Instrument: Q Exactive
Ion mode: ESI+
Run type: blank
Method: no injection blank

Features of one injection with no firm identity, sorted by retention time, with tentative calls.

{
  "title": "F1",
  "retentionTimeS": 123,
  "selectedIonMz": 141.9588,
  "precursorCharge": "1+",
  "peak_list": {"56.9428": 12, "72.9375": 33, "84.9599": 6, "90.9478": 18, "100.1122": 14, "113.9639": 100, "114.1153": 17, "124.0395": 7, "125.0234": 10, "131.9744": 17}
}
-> Likely inorganic or metal-containing ion. (p = 0.80)

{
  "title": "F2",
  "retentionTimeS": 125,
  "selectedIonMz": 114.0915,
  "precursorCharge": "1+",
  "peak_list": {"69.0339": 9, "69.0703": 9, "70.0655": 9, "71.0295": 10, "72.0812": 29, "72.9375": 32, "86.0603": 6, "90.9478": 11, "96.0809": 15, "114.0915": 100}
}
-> Likely formula C6H11NO ([M+H]+, ion C6H12NO+). (p = 0.79).
Peak formulas, by exact mass: 69.0339 = C4H5O+ (loss of C2H7N) | 69.0703 = C5H9+ (loss of CH3NO) | 70.0655 = C4H8N+ (loss of C2H4O) | 72.0812 = C4H10N+ (loss of C2H2O) | 86.0603 = C4H8NO+ (loss of C2H4) | 96.0809 = C6H10N+ (loss of H2O) | 114.0915 = precursor
Structure candidates for C6H11NO [M+H]+, most likely first: Caprolactam, OC1=NCCCCC1 (0.13) | 3-iminohexan-2-one, CCCC(=N)C(C)=O (0.05) | other (0.82)

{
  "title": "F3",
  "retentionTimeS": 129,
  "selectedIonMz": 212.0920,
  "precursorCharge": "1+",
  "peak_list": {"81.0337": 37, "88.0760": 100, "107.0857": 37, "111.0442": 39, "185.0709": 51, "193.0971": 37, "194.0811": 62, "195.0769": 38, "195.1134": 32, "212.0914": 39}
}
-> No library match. No formula scored well. Losses from the precursor: H2O to 194.0811. Fragments with one fitting formula: 111.0442 C6H7O2+, 107.0857 C8H11+, 88.0760 C4H10NO+, 81.0337 C5H5O+.

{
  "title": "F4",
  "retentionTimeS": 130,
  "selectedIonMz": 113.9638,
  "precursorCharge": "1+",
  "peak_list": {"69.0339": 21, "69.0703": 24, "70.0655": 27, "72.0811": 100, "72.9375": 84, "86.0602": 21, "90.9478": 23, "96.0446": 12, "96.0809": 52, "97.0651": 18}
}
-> Likely iron adduct ion: FeC2H4NO+. This scan alone may not settle the call. (p = 0.95)

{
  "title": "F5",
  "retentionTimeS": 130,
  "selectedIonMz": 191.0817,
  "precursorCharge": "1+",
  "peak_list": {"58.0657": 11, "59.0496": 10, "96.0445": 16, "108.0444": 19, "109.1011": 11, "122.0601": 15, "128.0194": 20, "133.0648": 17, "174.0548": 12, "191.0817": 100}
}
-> Ion formula probably C10H11N2O2+. (p = 0.88).
Peak formulas, by exact mass: 59.0496 = C3H7O+ | 96.0445 = C5H6NO+ (loss of C5H5NO) | 108.0444 = C6H6NO+ (loss of C4H5NO) | 122.0601 = C7H8NO+ (loss of C3H3NO) | 133.0648 = C9H9O+ (loss of CH2N2O) | 174.0548 = C10H8NO2+ (loss of NH3) | 191.0817 = precursor

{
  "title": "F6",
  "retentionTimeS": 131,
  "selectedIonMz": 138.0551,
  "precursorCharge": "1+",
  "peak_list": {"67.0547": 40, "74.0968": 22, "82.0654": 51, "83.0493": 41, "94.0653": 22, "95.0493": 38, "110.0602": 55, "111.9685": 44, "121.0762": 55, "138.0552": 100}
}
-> The ion is C7H8NO2+. (p = 0.99).
Peak formulas, by exact mass: 67.0547 = C5H7+ (loss of C2HNO2) | 82.0654 = C5H8N+ (loss of C2O2) | 83.0493 = C5H7O+ (loss of C2HNO) | 94.0653 = C6H8N+ (loss of CO2) | 95.0493 = C6H7O+ (loss of HNCO) | 110.0602 = C6H8NO+ (loss of CO) | 138.0552 = precursor

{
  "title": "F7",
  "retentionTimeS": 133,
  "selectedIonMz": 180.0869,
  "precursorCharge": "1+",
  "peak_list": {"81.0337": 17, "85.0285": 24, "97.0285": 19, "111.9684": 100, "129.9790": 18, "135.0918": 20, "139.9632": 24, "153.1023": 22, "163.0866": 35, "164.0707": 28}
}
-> Ion formula probably C6H14NO5+. Much of the strong signal is not assigned to this ion.

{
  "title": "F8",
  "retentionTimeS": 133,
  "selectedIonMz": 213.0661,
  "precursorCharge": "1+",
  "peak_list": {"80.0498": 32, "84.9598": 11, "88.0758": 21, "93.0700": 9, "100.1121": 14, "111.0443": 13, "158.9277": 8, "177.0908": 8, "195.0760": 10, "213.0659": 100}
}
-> Ion formula probably C12H9N2O2+.

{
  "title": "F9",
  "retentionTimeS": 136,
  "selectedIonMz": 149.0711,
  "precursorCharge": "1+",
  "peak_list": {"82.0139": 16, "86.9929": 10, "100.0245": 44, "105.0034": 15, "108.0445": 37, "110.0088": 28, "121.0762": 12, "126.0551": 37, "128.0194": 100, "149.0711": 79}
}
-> Ion formula probably C8H9N2O+. This scan alone may not settle the call. Much of the strong signal is not assigned to this ion.

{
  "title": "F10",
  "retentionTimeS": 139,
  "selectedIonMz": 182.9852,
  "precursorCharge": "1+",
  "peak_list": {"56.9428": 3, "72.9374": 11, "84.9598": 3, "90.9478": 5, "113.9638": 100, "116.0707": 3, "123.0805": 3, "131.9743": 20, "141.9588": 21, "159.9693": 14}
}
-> Likely inorganic or metal-containing ion. (p = 0.80)

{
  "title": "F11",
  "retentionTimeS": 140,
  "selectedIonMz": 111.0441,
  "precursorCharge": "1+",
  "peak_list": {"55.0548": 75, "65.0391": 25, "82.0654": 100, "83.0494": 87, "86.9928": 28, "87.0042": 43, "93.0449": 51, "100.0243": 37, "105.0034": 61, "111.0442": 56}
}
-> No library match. No formula scored well. Losses from the precursor: CO to 83.0494, CH2O2 to 65.0391. Fragments with one fitting formula: 83.0494 C5H7O+, 65.0391 C5H5+, 55.0548 C4H7+.

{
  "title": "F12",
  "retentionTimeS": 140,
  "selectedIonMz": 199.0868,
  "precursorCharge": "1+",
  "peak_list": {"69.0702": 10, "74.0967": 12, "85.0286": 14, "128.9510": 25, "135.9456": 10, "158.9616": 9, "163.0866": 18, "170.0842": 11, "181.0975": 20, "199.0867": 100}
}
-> Ion formula probably C12H11N2O+. This scan alone may not settle the call.

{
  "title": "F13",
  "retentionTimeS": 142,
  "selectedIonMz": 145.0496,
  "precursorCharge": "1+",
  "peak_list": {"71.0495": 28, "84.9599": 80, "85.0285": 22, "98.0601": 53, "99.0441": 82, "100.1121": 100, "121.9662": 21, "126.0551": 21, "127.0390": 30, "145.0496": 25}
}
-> The ion is C6H9O4+. Much of the strong signal is not assigned to this ion.

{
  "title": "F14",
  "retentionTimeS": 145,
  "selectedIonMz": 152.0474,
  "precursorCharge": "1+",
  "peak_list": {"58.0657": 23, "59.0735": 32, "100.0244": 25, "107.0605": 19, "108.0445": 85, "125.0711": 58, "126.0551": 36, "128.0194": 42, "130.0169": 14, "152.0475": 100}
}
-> The ion is C6H11KNO+. Another ion of the same compound would help confirm this. Much of the strong signal is not assigned to this ion.

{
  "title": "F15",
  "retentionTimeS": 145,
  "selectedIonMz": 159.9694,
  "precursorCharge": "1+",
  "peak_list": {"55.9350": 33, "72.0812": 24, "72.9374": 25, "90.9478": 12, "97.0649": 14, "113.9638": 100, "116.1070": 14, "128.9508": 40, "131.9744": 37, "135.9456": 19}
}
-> Likely inorganic or metal-containing ion. (p = 0.80)

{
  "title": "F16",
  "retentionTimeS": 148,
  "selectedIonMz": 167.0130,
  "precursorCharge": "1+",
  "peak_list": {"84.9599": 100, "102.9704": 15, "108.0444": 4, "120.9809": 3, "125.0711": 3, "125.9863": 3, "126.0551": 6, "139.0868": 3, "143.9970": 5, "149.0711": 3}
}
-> Likely calcium adduct ion: CaC5H7N2O2+. (p = 0.65)

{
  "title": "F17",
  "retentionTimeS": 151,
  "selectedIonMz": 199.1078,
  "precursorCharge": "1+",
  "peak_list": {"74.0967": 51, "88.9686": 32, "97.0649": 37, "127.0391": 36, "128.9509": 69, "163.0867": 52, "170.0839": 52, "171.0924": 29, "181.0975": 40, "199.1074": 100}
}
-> The ion is C9H15N2O3+. (p = 0.90).
Peak formulas, by exact mass: 74.0967 = C4H12N+ | 97.0649 = C6H9O+ | 127.0391 = C6H7O3+ (loss of C3H8N2) | 163.0867 = C9H11N2O+ (loss of 2 H2O) | 181.0975 = C9H13N2O2+ (loss of H2O) | 199.1074 = precursor
Structure candidates for C9H14N2O3 [M+H]+, most likely first: Metharbital, CCC1(CC)C(=O)NC(=O)N(C)C1=O (0.46) | methyl (2R,4S)-6-diazo-2,4-dimethyl-5-oxohexanoate, COC(=O)C(C)CC(C)C(=O)C=[N+]=[N-] (0.05) | other (0.49)

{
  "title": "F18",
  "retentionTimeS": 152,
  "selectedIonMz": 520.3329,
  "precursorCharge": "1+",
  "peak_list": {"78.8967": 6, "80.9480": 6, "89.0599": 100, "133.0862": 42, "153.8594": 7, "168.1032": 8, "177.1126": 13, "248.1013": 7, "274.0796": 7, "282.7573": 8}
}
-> Likely undecaethylene glycol, OCCOCCOCCOCCOCCOCCOCCOCCOCCOCCOCCO (C22H46O12, [M+NH4]+). This scan alone may not settle the call. (p = 0.90).
Peak formulas, by exact mass: 89.0599 = C4H9O2+ | 133.0862 = C6H13O3+ | 177.1126 = C8H17O4+
Structure candidates for C22H46O12 [M+NH4]+, most likely first: undecaethylene glycol, OCCOCCOCCOCCOCCOCCOCCOCCOCCOCCOCCO (0.90) | other (0.10)

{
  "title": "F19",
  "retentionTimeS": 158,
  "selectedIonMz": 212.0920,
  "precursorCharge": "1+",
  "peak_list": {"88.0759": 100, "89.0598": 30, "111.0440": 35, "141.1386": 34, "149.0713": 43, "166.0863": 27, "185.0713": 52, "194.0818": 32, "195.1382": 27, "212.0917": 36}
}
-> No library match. No formula scored well. Losses from the precursor: H2O to 194.0818, CH2O2 to 166.0863. Fragments with one fitting formula: 89.0598 C4H9O2+, 88.0759 C4H10NO+. Often a marker: 89.0598 (polyethylene glycol unit); isomers are possible.

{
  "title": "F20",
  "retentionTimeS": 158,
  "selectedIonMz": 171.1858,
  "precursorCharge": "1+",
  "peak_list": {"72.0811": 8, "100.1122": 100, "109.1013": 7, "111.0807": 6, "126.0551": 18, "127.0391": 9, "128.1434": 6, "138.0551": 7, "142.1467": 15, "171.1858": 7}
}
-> Likely formula C10H22N2 ([M+H]+, ion C10H23N2+). (p = 0.90).
Peak formulas, by exact mass: 72.0811 = C4H10N+ (loss of C6H13N) | 100.1122 = C6H14N+ (loss of C4H9N) | 128.1434 = C8H18N+ (loss of C2H5N) | 171.1858 = precursor

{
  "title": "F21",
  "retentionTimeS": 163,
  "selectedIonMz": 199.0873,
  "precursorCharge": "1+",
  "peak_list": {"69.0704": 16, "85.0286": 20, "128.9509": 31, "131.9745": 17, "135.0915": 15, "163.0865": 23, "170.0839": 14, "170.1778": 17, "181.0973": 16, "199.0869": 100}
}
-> Ion formula probably C12H11N2O+. This scan alone may not settle the call.

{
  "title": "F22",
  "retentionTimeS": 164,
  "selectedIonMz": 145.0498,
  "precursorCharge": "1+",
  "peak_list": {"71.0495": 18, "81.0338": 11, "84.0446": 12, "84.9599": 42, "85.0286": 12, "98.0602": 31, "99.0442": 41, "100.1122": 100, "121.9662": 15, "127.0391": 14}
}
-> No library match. No formula scored well. Losses from the precursor: H2O to 127.0391, CH2O2 to 99.0442, C2H4O2 to 85.0286, C2H2O3 to 71.0495. Fragments with one fitting formula: 127.0391 C6H7O3+, 99.0442 C5H7O2+, 85.0286 C4H5O2+, 84.0446 C4H6NO+, 81.0338 C5H5O+, 71.0495 C4H7O+.

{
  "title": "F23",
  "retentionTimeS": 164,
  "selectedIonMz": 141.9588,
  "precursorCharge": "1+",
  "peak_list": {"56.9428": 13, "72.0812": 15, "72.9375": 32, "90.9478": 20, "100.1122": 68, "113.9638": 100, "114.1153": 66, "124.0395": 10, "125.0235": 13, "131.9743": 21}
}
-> Likely inorganic or metal-containing ion. (p = 0.80)

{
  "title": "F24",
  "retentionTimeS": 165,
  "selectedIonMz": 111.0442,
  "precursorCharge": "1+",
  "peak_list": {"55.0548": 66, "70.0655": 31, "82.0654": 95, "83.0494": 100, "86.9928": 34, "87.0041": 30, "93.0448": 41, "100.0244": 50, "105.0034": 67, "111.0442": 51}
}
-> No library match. No formula scored well. Losses from the precursor: CO to 83.0494. Fragments with one fitting formula: 83.0494 C5H7O+, 55.0548 C4H7+.

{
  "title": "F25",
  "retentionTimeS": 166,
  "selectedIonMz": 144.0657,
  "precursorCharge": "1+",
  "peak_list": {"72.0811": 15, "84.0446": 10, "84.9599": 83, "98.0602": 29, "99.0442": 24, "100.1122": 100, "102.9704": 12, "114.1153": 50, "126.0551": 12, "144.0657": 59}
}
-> The ion is C6H10NO3+. This scan alone may not settle the call. Much of the strong signal is not assigned to this ion.

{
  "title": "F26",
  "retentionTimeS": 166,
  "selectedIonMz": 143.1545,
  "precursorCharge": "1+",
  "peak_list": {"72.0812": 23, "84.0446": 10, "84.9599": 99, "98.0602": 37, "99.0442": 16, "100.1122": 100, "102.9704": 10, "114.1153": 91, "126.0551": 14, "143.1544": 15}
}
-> Likely formula C8H18N2 ([M+H]+, ion C8H19N2+). (p = 0.81).
Peak formulas, by exact mass: 72.0812 = C4H10N+ (loss of C4H9N) | 100.1122 = C6H14N+ (loss of C2H5N) | 143.1544 = precursor

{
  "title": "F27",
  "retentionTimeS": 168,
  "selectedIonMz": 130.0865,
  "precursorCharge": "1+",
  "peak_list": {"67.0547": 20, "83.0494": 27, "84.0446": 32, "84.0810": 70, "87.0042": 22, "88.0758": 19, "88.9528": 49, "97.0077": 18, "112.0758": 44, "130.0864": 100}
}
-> Likely formula C6H11NO2 ([M+H]+, ion C6H12NO2+). (p = 0.81).
Peak formulas, by exact mass: 67.0547 = C5H7+ (loss of CH5NO2) | 83.0494 = C5H7O+ (loss of CH5NO) | 84.0446 = C4H6NO+ (loss of C2H6O) | 84.0810 = C5H10N+ (loss of CH2O2) | 88.0758 = C4H10NO+ (loss of C2H2O) | 112.0758 = C6H10NO+ (loss of H2O) | 130.0864 = precursor

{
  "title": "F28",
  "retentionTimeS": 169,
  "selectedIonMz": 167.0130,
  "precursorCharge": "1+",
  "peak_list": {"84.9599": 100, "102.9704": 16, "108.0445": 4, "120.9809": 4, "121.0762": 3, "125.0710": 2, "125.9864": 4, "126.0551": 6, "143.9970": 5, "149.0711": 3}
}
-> Likely calcium adduct ion: CaC5H7N2O2+. (p = 0.65)

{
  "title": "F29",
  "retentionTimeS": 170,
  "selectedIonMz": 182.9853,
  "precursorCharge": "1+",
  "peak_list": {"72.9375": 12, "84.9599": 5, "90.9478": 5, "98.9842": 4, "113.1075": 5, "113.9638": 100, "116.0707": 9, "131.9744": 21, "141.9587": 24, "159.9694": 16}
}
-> Likely inorganic or metal-containing ion. (p = 0.80)

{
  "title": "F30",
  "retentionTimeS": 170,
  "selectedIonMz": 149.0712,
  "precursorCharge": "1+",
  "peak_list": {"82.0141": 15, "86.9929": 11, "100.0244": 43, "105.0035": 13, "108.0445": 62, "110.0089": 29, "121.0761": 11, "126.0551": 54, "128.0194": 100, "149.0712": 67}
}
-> Ion formula probably C8H9N2O+. This scan alone may not settle the call. Much of the strong signal is not assigned to this ion.
